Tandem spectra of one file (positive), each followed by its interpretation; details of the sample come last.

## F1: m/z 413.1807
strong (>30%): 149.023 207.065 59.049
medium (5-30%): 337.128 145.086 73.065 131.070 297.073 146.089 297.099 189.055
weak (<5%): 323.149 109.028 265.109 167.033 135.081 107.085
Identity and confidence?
Likely formula C20H28O9 ([M+H]+, ion C20H29O9+). Likely class: Benzene and substituted derivatives. It comes off at 757 s.
Peak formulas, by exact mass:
  59.049 C3H7O+
  73.065 C4H9O+
  109.028 C6H5O2+
  131.070 C6H11O3+
  145.086 C7H13O3+
  149.023 C8H5O3+
  189.055 C11H9O3+
  207.065 C11H11O4+
  323.149 C17H23O6+ (C3H6O3 lost)
  337.128 C17H21O7+ (C3H8O2 lost)

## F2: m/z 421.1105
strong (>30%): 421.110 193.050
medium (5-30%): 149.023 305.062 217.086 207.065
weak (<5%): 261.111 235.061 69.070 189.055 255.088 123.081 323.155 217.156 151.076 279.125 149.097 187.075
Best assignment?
Likely formula C18H22O10 ([M+Na]+, ion C18H22NaO10+). This ion alone may not settle the call. It comes off at 761 s.
Peak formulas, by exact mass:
  69.070 C5H9+
  123.081 C8H11O+
  149.023 C8H5O3+
  149.097 C10H13O+
  151.076 C9H11O2+
  187.075 C12H11O2+
  189.055 C11H9O3+
  193.050 C10H9O4+
  207.065 C11H11O4+
  217.086 C13H13O3+
  261.111 C15H17O4+ (C3H5NaO6 lost)
  305.062 C13H14NaO7+ (C5H8O3 lost)
  421.110 C18H22NaO10+ precursor

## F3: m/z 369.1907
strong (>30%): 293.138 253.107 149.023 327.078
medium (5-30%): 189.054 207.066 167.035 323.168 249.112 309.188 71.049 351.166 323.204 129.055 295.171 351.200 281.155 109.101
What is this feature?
Likely formula C19H28O7 ([M+H]+, ion C19H29O7+). It comes off at 764 s.
Peak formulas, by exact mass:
  71.049 C4H7O+
  109.101 C8H13+
  129.055 C6H9O3+
  149.023 C8H5O3+
  167.035 C8H7O4+
  189.054 C11H9O3+ (C8H20O4 lost)
  207.066 C11H11O4+ (C8H18O3 lost)
  249.112 C14H17O4+ (C5H12O3 lost)
  253.107 C13H17O5+ (C6H12O2 lost)
  293.138 C16H21O5+ (C3H8O2 lost)

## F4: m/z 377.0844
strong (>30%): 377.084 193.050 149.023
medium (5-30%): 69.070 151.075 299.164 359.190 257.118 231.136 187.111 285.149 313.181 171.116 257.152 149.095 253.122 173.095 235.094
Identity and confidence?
Best ion formula, uncertain: C16H18NaO9+. It comes off at 768 s.
Peak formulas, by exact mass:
  69.070 C5H9+
  149.023 C8H5O3+
  149.095 C10H13O+
  151.075 C9H11O2+
  171.116 C13H15+
  173.095 C12H13O+
  187.111 C13H15O+ (C3H3NaO8 lost)
  193.050 C10H9O4+ (C6H9NaO5 lost)
  377.084 C16H18NaO9+ precursor
Ranked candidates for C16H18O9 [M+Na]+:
  Scopolin, COc1cc2ccc(=O)oc2cc1OC1OC(CO)C(O)C(O)C1O (0.21)
  Undulatoside A, Cc1cc(=O)c2c(O)cc(OC3OC(CO)C(O)C(O)C3O)cc2o1 (0.03)
  other (0.76)

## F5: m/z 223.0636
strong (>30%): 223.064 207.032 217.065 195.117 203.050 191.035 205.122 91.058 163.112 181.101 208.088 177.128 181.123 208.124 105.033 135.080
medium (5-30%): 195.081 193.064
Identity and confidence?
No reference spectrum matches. No formula scored well. Low-mass fragments fit 135.080 C9H11O+. It comes off at 769 s.

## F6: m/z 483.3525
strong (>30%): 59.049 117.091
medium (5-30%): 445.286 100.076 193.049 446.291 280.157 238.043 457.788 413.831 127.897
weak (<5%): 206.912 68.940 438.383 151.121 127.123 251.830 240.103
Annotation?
Likely PPG (8), CC(O)COC(C)COC(C)COC(C)COC(C)COC(C)COC(C)COC(C)CO (C24H50O9, [M+H]+). Likely class: Organooxygen compounds. It comes off at 776 s.
Peak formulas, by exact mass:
  59.049 C3H7O+
  117.091 C6H13O2+
Ranked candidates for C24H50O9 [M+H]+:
  PPG (8), CC(O)COC(C)COC(C)COC(C)COC(C)COC(C)COC(C)COC(C)CO (0.81)
  CC(O)COC(C)COC(C)COC(C)COCC(C)OCC(C)OCC(C)OCC(C)O (0.13)
  other (0.06)

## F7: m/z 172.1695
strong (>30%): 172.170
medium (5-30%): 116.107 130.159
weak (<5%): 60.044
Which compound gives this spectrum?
Likely N,N-Dibutylacetamide, CCCCN(CCCC)C(C)=O (C10H21NO, [M+H]+). It comes off at 782 s.
Peak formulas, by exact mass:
  60.044 C2H6NO+ (C8H16 lost)
  116.107 C6H14NO+ (*N(CCCC)C(C)=O)
  130.159 C8H20N+ (C2H2O lost)
  172.170 C10H22NO+ precursor
Ranked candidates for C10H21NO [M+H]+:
  N,N-Dibutylacetamide, CCCCN(CCCC)C(C)=O (0.71)
  other (0.29)

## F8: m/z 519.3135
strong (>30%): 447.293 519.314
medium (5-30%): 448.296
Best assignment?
Likely formula C24H48O10 ([M+Na]+, ion C24H48NaO10+). Likely class: Carboxylic acids and derivatives. It comes off at 783 s.
Peak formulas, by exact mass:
  447.293 C21H44NaO8+ (C3H4O2 lost)
  519.314 C24H48NaO10+ precursor
Ranked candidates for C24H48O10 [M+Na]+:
  CC(O)COC(C)COC(C)COC(C)COC(C)COC(C)COC(C)COCCC(=O)O (0.22)
  CC(O)COC(C)COC(C)COC(C)COC(C)COC(C)COC(C)COC(C)C(=O)O (in silico) (0.04)
  CCCCCCCOCCOCCOCCOCCOCCOCCOCCOCCC(=O)O (0.03)
  CC(CO)OCC(C)OCC(C)OCC(C)OCC(C)OCC(C)OCC(C)OCCC(=O)O (in silico) (0.03)
  other (0.68)

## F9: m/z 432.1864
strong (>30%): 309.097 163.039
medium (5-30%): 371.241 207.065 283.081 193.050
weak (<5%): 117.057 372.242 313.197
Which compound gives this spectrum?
Likely formula C19H26O10 ([M+NH4]+, ion C19H30NO10+). It comes off at 790 s.

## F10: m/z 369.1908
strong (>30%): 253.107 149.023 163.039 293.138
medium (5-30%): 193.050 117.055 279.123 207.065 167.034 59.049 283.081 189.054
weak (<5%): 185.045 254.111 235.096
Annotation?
Likely formula C19H28O7 ([M+H]+, ion C19H29O7+). It comes off at 792 s.
Peak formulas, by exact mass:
  59.049 C3H7O+
  117.055 C5H9O3+
  149.023 C8H5O3+
  163.039 C9H7O3+
  167.034 C8H7O4+
  189.054 C11H9O3+ (C8H20O4 lost)
  193.050 C10H9O4+ (C9H20O3 lost)
  207.065 C11H11O4+ (C8H18O3 lost)
  253.107 C13H17O5+ (C6H12O2 lost)
  279.123 C15H19O5+ (C4H10O2 lost)
  283.081 C13H15O7+ (C6H14 lost)
  293.138 C16H21O5+ (C3H8O2 lost)

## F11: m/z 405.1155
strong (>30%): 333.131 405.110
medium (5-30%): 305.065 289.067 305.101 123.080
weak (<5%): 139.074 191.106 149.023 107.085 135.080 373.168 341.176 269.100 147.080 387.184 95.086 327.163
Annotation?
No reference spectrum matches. No formula scored well. Low-mass fragments fit 123.080 C8H11O+. It comes off at 795 s.

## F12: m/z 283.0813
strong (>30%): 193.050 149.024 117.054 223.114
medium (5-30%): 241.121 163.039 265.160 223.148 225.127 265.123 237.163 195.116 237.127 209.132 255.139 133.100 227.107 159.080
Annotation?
Likely formula C13H14O7 ([M+H]+, ion C13H15O7+). It comes off at 799 s.

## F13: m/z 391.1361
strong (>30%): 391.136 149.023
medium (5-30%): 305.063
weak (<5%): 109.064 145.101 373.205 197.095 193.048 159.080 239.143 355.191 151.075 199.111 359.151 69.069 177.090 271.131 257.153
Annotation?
Best ion formula, uncertain: C18H24NaO8+. It comes off at 801 s.
Peak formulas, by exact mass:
  69.069 C5H9+
  109.064 C7H9O+
  145.101 C11H13+
  149.023 C8H5O3+
  151.075 C9H11O2+
  159.080 C11H11O+
  177.090 C11H13O2+
  193.048 C10H9O4+ (C8H15NaO4 lost)
  197.095 C14H13O+ (C4H11NaO7 lost)
  199.111 C14H15O+ (C4H9NaO7 lost)
  239.143 C17H19O+ (CH5NaO7 lost)
  305.063 C13H14NaO7+ (C5H10O lost)
  391.136 C18H24NaO8+ precursor

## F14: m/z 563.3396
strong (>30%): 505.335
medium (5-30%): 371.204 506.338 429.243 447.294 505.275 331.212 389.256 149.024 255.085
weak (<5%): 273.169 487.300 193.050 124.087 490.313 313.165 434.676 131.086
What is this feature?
Likely formula C26H52O11 ([M+Na]+, ion C26H52NaO11+). It comes off at 808 s.
Peak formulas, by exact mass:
  149.024 C8H5O3+
  193.050 C10H9O4+
  255.085 C12H15O6+
  273.169 C14H25O5+
  371.204 C17H32NaO7+ (C9H20O4 lost)
  505.335 C24H50NaO9+ (C2H2O2 lost)
Ranked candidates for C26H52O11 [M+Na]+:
  CC(O)COC(C)COC(C)COC(C)COC(C)COC(C)COC(C)COC(C)COCC(=O)O (in silico) (0.09)
  CC(CO)OCC(C)OCC(C)OCC(C)OCC(C)OCC(C)OCC(C)OCC(C)OCC(=O)O (in silico) (0.06)
  other (0.85)

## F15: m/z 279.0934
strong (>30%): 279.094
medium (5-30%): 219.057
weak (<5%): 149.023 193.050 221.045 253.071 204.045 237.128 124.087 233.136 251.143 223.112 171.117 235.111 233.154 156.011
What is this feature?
The ion is C18H16OP+. It comes off at 810 s.

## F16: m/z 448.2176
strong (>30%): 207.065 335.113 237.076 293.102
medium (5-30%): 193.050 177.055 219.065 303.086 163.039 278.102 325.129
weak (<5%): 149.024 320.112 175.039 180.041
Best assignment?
Best ion formula, uncertain: C20H34NO10+. It comes off at 811 s.
Peak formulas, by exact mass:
  149.024 C8H5O3+
  163.039 C9H7O3+
  177.055 C10H9O3+
  193.050 C10H9O4+
  207.065 C11H11O4+
  219.065 C12H11O4+
  237.076 C12H13O5+
  335.113 C17H19O7+ (C3H15NO3 lost)

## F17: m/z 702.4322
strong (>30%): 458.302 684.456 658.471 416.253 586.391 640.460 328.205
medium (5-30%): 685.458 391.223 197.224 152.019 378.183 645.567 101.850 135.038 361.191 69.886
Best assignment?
Best ion formula, uncertain: C38H60N3O9+. A better scan would help confirm this. It comes off at 821 s.

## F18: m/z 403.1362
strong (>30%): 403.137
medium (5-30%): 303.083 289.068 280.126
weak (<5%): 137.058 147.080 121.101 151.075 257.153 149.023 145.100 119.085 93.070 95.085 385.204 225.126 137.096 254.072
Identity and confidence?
Likely formula C19H24O8 ([M+Na]+, ion C19H24NaO8+). It comes off at 824 s.
Peak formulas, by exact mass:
  93.070 C7H9+
  95.085 C7H11+
  119.085 C9H11+
  121.101 C9H13+
  137.058 C6H10NaO2+
  137.096 C9H13O+
  145.100 C11H13+
  147.080 C10H11O+
  149.023 C8H5O3+
  151.075 C9H11O2+
  225.126 C14H18NaO+ (C5H6O7 lost)
  257.153 C17H21O2+ (C2H3NaO6 lost)
  289.068 C13H14NaO6+ (C6H10O2 lost)
  303.083 C14H16NaO6+ (C5H8O2 lost)
  403.137 C19H24NaO8+ precursor
Ranked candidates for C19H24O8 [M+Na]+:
  O=C(O)CCCCCOC(=O)c1ccc(C(=O)OCCCCC(=O)O)cc1 (in silico) (0.11)
  other (0.89)

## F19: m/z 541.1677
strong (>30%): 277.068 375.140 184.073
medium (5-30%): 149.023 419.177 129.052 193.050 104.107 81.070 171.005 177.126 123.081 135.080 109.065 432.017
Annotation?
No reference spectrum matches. No formula scored well. Low-mass fragments fit 135.080 C9H11O+, 123.081 C8H11O+, 109.065 C7H9O+, 104.107 C5H14NO+, 81.070 C6H9+. Possible markers: 104.107 (choline). It comes off at 828 s.

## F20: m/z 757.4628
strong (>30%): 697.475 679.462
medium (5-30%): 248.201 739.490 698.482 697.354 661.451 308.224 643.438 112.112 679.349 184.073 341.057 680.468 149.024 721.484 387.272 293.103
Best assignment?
Best ion formula, uncertain: C42H65N2O10+. A better scan would help confirm this. It comes off at 830 s.

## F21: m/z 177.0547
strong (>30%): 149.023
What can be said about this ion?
Tentatively Monoethyl phthalate, CCOC(=O)c1ccccc1C(=O)O (C10H10O4, [M+H-H2O]+). It comes off at 833 s.
Peak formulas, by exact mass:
  149.023 C8H5O3+ (C2H4 lost)
Ranked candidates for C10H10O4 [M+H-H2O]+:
  Monoethyl phthalate, CCOC(=O)c1ccccc1C(=O)O (0.63)
  other (0.37)

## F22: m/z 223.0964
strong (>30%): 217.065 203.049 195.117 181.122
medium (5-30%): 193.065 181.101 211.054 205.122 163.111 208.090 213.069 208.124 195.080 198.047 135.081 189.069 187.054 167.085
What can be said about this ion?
The ion is C12H15O4+. A better scan would help confirm this. It comes off at 838 s.

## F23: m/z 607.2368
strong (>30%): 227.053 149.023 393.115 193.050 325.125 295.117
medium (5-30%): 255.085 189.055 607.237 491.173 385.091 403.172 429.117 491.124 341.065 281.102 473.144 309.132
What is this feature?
Best ion formula, uncertain: C28H40NaO13+. A better scan would help confirm this. It comes off at 842 s.
Peak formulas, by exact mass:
  149.023 C8H5O3+
  189.055 C11H9O3+
  193.050 C10H9O4+
  227.053 C8H12NaO6+
  281.102 C14H17O6+
  295.117 C15H19O6+
  309.132 C16H21O6+
  325.125 C14H22NaO7+
  393.115 C17H22NaO9+
  403.172 C20H28NaO7+
  491.173 C19H32NaO13+ (C9H8 lost)
  607.237 C28H40NaO13+ precursor

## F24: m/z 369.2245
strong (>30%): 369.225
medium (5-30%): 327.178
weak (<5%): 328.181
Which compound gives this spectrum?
Likely formula C18H34O6 ([M+Na]+, ion C18H34NaO6+). It comes off at 850 s.
Peak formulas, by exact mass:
  327.178 C15H28NaO6+ (C3H6 lost)
  369.225 C18H34NaO6+ precursor

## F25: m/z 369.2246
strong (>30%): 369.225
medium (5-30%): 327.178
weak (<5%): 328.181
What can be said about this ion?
Likely formula C18H34O6 ([M+Na]+, ion C18H34NaO6+). It comes off at 852 s.
Peak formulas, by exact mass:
  327.178 C15H28NaO6+ (C3H6 lost)
  369.225 C18H34NaO6+ precursor

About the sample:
Source given for the study: environmental samples
Instrument: Q Exactive
Preparation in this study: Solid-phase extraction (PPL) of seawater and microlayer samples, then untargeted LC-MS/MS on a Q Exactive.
Extract: solid-phase extraction (PPL)
Setting: seaspray mesocosm
Material: total organic matter
Data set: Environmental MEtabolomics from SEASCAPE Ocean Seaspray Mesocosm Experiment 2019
